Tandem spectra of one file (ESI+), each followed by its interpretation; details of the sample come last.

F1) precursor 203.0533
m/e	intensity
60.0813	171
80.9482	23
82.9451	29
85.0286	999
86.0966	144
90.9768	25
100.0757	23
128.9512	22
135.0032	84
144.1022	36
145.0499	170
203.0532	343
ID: By mass alone: 85.0286 C4H5O2+. Possible markers: 85.0286 (the acylcarnitine marker). No confident formula. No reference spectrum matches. Observed at 25 s.

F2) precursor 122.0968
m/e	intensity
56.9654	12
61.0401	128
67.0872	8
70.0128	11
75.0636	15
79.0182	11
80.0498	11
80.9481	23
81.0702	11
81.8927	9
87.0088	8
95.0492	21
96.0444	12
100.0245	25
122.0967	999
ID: Ion formula C8H12N+; adduct and structure open. A better scan would help confirm this. Observed at 26 s.

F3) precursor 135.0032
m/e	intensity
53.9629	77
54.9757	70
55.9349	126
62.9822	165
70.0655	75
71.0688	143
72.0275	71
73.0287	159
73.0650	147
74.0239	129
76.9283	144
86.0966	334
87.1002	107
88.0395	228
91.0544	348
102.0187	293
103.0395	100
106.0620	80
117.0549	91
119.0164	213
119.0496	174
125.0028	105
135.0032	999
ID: No confident formula. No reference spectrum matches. Observed at 27 s.

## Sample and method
Source: Homo sapiens
Mass spectrometer: Q Exactive
Material: serum
Project: U19 T1000 Serum Untargeted Metabolomics
